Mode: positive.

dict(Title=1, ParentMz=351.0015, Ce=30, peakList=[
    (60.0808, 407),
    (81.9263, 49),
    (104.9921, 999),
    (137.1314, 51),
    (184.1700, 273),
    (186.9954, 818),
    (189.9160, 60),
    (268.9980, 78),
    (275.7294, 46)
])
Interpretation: Probably not a sample metabolite as such: salt cluster ion, C8H12O8Na5+. Retention time: 0.8 min.

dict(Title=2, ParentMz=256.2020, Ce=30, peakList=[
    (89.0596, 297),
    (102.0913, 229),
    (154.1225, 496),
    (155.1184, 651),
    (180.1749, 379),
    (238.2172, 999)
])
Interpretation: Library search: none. Formula: undetermined. Small ions: 154.1225 C9H16NO+, 102.0913 C5H12NO+, 89.0596 C4H9O2+. Possible markers: 89.0596 (polyethylene glycol unit). The spectrum may be mixed. Retention time: 0.7 min.

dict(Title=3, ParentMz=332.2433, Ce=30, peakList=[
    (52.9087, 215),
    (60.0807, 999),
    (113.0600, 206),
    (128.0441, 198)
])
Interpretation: Ion formula probably C17H34NO5+. Another ion of the same compound would help confirm this. The spectrum may be mixed. Retention time: 0.7 min.
Peaks: 113.0600 C6H9O2+; 60.0807 C3H10N+

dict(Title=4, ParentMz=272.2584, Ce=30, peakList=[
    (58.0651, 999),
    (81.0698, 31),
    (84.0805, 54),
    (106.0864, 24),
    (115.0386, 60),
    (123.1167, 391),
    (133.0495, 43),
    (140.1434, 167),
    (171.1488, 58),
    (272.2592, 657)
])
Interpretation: Likely formula C16H33NO2 ([M+H]+, ion C16H34NO2+). The spectrum may be mixed. Retention time: 0.8 min.
Peaks: 272.2592 C16H34NO2+ (precursor); 140.1434 C9H18N+; 123.1167 C9H15+; 84.0805 C5H10N+; 58.0651 C3H8N+

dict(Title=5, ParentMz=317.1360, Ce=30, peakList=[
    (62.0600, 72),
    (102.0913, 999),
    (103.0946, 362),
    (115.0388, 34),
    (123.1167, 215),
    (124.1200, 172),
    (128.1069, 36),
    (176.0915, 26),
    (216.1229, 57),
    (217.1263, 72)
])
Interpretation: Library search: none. Formula: undetermined. Small ions: 123.1167 C9H15+, 102.0913 C5H12NO+, 62.0600 C2H8NO+. The spectrum may be mixed. Retention time: 0.8 min.

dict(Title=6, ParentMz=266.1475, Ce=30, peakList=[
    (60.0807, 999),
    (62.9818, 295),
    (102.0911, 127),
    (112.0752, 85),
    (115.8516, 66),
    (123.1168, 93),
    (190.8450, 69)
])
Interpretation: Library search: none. Formula: undetermined. Small ions: 112.0752 C6H10NO+, 102.0911 C5H12NO+, 60.0807 C3H10N+. The spectrum may be mixed. Retention time: 0.8 min.

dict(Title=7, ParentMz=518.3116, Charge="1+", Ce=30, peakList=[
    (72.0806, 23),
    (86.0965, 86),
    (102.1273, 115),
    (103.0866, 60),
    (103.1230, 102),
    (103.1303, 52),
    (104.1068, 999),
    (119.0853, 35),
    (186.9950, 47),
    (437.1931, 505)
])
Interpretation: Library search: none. Formula: undetermined. Small ions: 104.1068 C5H14NO+, 103.1230 C5H15N2+, 103.0866 C4H11N2O+, 102.1273 C6H16N+, 86.0965 C5H12N+. Possible markers: 104.1068 (choline). Retention time: 0.7 min.

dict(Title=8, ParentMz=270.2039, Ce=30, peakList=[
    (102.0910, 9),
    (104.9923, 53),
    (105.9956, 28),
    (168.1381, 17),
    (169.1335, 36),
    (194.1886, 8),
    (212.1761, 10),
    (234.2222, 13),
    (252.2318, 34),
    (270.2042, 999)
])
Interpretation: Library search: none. Formula: undetermined. Small ions: 102.0910 C5H12NO+. Retention time: 0.8 min.

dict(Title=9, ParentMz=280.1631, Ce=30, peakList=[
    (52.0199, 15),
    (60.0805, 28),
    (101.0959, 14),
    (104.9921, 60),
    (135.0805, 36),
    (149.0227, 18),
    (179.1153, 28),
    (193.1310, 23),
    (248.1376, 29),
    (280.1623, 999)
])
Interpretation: Ion formula probably C12H23N3NaO3+. Another ion of the same compound would help confirm this. Retention time: 0.8 min.
Peaks: 280.1623 C12H23N3NaO3+ (precursor); 193.1310 C9H18N2NaO+ (loss of C3H5NO2); 179.1153 C8H16N2NaO+; 149.0227 C8H5O3+; 135.0805 C9H11O+; 101.0959 C6H13O+; 60.0805 C3H10N+

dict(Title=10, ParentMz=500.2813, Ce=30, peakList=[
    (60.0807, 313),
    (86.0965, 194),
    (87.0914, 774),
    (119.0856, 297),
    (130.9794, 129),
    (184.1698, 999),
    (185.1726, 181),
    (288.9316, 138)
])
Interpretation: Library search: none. Formula: undetermined. Small ions: 119.0856 C9H11+, 87.0914 C4H11N2+, 86.0965 C5H12N+, 60.0807 C3H10N+. Possible markers: 86.0965 (leucine or isoleucine immonium). Retention time: 0.7 min.

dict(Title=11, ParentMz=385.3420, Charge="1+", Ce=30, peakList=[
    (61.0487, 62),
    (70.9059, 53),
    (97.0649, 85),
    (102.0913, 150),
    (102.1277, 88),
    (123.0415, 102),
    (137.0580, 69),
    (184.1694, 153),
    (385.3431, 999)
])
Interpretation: Ion formula probably C22H45N2O3+. A better scan would help confirm this. Retention time: 0.8 min.
Peaks: 385.3431 C22H45N2O3+ (precursor); 184.1694 C11H22NO+; 102.1277 C6H16N+; 102.0913 C5H12NO+; 97.0649 C6H9O+

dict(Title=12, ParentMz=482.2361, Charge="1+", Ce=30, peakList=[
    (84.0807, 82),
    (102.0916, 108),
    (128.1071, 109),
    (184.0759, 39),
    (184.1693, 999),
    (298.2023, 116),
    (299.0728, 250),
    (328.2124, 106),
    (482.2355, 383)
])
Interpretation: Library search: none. Formula: undetermined. Small ions: 128.1071 C7H14NO+, 102.0916 C5H12NO+, 84.0807 C5H10N+. Retention time: 0.8 min.

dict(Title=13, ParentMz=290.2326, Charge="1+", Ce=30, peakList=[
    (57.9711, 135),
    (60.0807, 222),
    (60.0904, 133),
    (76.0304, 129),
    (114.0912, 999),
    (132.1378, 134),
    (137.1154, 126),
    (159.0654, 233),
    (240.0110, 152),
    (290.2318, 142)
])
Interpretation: Ion formula probably C15H32NO4+. The spectrum may be mixed. Retention time: 0.7 min.
Peaks: 290.2318 C15H32NO4+ (precursor); 159.0654 C7H11O4+; 132.1378 C7H18NO+; 114.0912 C6H12NO+; 76.0304 C6H4+•; 60.0807 C3H10N+

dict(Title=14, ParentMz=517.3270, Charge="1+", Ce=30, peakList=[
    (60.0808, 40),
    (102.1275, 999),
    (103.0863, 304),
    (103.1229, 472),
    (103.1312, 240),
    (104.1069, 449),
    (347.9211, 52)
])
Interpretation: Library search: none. Formula: undetermined. Small ions: 104.1069 C5H14NO+, 103.1229 C5H15N2+, 103.0863 C4H11N2O+, 102.1275 C6H16N+. Possible markers: 104.1069 (choline). The spectrum may be mixed. Retention time: 0.8 min.

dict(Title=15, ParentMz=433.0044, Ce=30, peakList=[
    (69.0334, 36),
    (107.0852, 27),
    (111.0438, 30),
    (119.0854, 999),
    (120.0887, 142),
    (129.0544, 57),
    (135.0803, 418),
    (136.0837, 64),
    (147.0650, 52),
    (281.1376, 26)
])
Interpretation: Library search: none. Ranked ion formulas (unconfirmed): C10H15N2O13P2+ (93% of fragment height); C12H15KN2O11P+ (93% of fragment height). If right, neutral C10H14N2O13P2, [M+H]+. Under C10H15N2O13P2+: main product ions: 147.0650 C6H11O4+, 135.0803 C9H11O+, 129.0544 C6H9O3+, 119.0854 C9H11+. Retention time: 0.8 min.

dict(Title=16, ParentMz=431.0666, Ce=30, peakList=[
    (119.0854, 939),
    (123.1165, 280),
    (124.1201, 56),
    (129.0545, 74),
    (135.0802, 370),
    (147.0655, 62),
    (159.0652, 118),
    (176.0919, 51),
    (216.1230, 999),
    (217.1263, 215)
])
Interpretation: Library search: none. Formula: undetermined. Small ions: 159.0652 C7H11O4+, 135.0802 C9H11O+, 129.0545 C6H9O3+, 123.1165 C9H15+, 119.0854 C9H11+. Retention time: 0.8 min.

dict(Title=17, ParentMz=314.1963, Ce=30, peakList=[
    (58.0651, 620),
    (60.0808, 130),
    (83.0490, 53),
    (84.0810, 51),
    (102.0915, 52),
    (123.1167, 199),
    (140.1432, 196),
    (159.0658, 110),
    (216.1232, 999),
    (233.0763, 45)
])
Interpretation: Ion formula probably C16H28NO5+. The spectrum may be mixed. Retention time: 0.8 min.
Peaks: 216.1232 C10H18NO4+ (loss of C6H10O); 159.0658 C7H11O4+; 140.1432 C9H18N+; 123.1167 C9H15+; 102.0915 C5H12NO+; 84.0810 C5H10N+; 83.0490 C5H7O+; 60.0808 C3H10N+; 58.0651 C3H8N+

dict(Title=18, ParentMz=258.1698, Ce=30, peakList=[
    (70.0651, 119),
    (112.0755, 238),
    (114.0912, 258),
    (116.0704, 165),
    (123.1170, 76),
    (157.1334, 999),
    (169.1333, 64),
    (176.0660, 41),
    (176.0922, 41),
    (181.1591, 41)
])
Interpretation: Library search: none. Formula: undetermined. Small ions: 123.1170 C9H15+, 116.0704 C5H10NO2+, 114.0912 C6H12NO+, 112.0755 C6H10NO+, 70.0651 C4H8N+. The spectrum may be mixed. Retention time: 0.7 min.

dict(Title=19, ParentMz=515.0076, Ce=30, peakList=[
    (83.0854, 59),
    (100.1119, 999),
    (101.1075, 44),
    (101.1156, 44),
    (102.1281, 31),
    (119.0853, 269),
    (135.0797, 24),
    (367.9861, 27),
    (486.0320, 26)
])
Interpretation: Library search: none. Formula: undetermined. Small ions: 119.0853 C9H11+, 100.1119 C6H14N+, 83.0854 C6H11+. Retention time: 0.8 min.

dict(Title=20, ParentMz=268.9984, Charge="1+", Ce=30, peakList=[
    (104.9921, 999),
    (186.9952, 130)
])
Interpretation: Probably not a sample metabolite as such: salt cluster ion, C6H9O6Na4+. Retention time: 0.8 min.

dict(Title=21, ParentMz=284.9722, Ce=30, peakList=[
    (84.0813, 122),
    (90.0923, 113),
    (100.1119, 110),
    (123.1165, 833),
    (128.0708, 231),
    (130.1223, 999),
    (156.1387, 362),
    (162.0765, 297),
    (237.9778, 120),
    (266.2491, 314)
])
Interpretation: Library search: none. Formula: undetermined. Retention time: 0.8 min.

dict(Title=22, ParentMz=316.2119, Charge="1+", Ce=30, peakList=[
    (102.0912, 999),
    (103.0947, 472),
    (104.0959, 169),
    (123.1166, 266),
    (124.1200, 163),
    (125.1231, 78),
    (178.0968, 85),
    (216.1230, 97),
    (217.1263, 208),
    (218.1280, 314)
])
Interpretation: Ion formula probably C16H30NO5+. Retention time: 0.8 min.

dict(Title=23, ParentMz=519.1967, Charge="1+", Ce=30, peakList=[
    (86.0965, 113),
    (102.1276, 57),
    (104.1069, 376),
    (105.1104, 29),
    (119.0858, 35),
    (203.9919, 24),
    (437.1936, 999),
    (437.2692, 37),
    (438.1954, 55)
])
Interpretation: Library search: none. Formula: undetermined. Small ions: 104.1069 C5H14NO+, 102.1276 C6H16N+, 86.0965 C5H12N+. Possible markers: 104.1069 (choline). Retention time: 0.8 min.

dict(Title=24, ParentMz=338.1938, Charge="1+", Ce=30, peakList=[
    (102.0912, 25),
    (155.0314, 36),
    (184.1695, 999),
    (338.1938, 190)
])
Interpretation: [M+Na]+ of C16H29NO5; a weak lead is COC(=O)CCC(=O)OCCN1C(C)(C)CC(O)CC1(C)C or something close to it. Another ion of the same compound would help confirm this. Retention time: 0.8 min.
Peaks: 338.1938 C16H29NNaO5+ (precursor); 184.1695 C11H22NO+

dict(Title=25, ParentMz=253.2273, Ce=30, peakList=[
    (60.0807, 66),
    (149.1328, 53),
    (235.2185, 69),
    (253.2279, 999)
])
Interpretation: Ion formula C15H29N2O+; adduct and structure open. A better scan would help confirm this. The spectrum may be mixed. Retention time: 0.7 min.
Peaks: 253.2279 C15H29N2O+ (precursor); 149.1328 C11H17+; 60.0807 C3H10N+

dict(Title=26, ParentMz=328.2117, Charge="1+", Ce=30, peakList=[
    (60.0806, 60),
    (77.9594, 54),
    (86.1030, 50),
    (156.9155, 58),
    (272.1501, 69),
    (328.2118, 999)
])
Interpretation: Ion formula probably C17H30NO5+. A better scan would help confirm this. Retention time: 0.8 min.

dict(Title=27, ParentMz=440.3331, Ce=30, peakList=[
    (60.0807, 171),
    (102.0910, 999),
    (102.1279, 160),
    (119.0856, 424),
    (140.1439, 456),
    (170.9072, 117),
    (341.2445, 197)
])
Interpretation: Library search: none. Formula: undetermined. Small ions: 119.0856 C9H11+, 102.1279 C6H16N+, 102.0910 C5H12NO+, 60.0807 C3H10N+. Retention time: 0.7 min.

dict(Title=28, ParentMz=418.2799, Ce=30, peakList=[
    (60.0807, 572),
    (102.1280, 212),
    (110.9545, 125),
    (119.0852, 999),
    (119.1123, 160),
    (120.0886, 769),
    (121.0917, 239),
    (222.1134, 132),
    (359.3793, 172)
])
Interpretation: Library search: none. Formula: undetermined. Small ions: 119.0852 C9H11+, 102.1280 C6H16N+, 60.0807 C3H10N+. The spectrum may be mixed. Retention time: 0.7 min.

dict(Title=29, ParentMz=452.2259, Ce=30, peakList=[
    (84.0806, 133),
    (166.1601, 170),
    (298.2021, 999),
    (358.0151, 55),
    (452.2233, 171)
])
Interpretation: Ion formula probably C21H35NNaO8+. A better scan would help confirm this. Retention time: 0.8 min.

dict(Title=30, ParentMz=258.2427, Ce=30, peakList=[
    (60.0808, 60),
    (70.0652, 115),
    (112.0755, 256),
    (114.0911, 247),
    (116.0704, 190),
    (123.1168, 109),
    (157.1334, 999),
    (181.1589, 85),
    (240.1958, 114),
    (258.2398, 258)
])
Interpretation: Ion formula probably C15H32NO2+. A better scan would help confirm this. The spectrum may be mixed. Retention time: 0.8 min.

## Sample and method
Source: Caenorhabditis elegans
Acquired on: Thermo Orbitrap ID-X Tribrid
Time: day 1 adult
Method: positive mode lipidomics, C18
Medium: NGM plates with OP50, 51 mM NaCl
Material: whole worms (day 1 adults)
Genotype: osm-8(dr170) mutant
This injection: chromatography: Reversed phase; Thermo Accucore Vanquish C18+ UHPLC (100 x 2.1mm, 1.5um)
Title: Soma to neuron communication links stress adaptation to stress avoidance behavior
